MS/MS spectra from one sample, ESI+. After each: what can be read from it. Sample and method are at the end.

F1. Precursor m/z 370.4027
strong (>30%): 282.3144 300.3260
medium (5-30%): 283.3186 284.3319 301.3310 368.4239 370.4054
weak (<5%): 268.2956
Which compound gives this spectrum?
Tentative composition C24H52NO+. This scan alone may not settle the call. Observed at 684 s.

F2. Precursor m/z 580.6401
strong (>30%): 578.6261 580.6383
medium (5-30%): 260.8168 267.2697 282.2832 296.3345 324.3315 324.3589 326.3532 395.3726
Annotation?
Tentative composition C39H82NO+. This scan alone may not settle the call. Observed at 688 s.

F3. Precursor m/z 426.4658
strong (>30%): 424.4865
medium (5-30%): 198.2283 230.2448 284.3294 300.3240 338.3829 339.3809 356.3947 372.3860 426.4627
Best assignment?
Tentative composition C28H60NO+. This scan alone may not settle the call. Much of the strong signal is not assigned to this ion. Observed at 692 s.

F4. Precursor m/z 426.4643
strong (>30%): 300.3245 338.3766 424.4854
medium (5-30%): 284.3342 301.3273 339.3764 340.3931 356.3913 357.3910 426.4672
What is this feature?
Tentative composition C28H60NO+. This scan alone may not settle the call. Observed at 700 s.

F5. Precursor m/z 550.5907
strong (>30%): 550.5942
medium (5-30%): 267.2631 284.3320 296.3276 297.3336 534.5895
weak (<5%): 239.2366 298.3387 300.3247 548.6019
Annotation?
Tentative composition C37H76NO+. Observed at 700 s.

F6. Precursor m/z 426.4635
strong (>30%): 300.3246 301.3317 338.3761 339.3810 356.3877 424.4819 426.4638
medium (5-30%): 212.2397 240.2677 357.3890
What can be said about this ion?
Tentative composition C28H60NO+. This scan alone may not settle the call. Observed at 701 s.

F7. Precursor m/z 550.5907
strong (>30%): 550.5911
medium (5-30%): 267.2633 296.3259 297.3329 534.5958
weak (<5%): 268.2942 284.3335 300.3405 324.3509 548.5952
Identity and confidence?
Tentative composition C37H76NO+. Observed at 703 s.

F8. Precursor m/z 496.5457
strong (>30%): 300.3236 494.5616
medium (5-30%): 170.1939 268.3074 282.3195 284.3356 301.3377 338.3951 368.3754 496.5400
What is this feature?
Tentative composition C33H70NO+. This scan alone may not settle the call. Observed at 706 s.

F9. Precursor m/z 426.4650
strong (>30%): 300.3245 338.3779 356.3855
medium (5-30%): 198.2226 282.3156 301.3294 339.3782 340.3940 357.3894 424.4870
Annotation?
Tentative composition C28H60NO+. This scan alone may not settle the call. Observed at 708 s.

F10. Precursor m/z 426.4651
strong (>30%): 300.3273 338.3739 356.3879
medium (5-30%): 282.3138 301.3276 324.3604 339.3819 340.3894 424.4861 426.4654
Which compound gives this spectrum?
Tentative composition C28H60NO+. This scan alone may not settle the call. Much of the strong signal is not assigned to this ion. Observed at 709 s.

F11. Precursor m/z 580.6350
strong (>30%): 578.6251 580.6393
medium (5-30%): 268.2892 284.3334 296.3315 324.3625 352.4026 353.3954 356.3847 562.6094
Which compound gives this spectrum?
Tentative composition C39H82NO+. This scan alone may not settle the call. Observed at 712 s.

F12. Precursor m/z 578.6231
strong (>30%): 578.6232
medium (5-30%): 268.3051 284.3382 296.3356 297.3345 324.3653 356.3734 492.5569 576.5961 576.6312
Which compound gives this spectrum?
Tentative composition C39H80NO+. Observed at 713 s.

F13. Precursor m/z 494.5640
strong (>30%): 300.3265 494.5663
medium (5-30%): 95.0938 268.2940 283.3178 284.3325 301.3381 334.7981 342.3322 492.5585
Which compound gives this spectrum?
Tentative composition C34H72N+. Observed at 722 s.

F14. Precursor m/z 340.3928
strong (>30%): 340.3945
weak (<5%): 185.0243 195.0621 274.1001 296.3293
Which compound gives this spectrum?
Tentative composition C23H50N+. This scan alone may not settle the call. Observed at 723 s.

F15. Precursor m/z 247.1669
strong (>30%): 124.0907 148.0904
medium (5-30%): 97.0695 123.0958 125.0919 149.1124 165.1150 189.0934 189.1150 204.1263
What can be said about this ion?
Tentative composition C12H19N6+. The call may need more than this one scan. Much of the strong signal is not assigned to this ion. Observed at 731 s.

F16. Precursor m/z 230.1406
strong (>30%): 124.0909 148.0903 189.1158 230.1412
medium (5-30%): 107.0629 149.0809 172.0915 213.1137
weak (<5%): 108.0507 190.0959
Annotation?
The ion is C12H16N5+. This scan alone may not settle the call. Much of the strong signal is not assigned to this ion. Observed at 735 s.

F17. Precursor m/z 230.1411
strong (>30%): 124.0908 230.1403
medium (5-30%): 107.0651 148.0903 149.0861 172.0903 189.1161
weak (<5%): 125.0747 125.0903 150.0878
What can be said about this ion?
The ion is C12H16N5+. This scan alone may not settle the call. Much of the strong signal is not assigned to this ion. Observed at 738 s.

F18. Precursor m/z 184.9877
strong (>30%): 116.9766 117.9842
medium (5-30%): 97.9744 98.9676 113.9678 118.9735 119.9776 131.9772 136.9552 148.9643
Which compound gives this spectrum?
Reads as inorganic or metal-containing ion. Estimated probability 0.80. Observed at 745 s.

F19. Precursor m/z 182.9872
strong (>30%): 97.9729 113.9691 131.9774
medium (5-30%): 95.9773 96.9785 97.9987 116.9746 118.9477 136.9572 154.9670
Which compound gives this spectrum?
Reads as inorganic or metal-containing ion. Estimated probability 0.80. Observed at 759 s.

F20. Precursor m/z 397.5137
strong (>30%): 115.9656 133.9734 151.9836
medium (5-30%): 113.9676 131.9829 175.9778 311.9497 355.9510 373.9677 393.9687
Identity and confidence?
Reads as inorganic or metal-containing ion. Estimated probability 0.80. Observed at 767 s.

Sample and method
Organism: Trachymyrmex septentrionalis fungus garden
Mass spectrometer: maXis
Run details: treatment: PBS control; time: day 4; extract: dichloromethane:methanol 2:1; material: fungus garden
Data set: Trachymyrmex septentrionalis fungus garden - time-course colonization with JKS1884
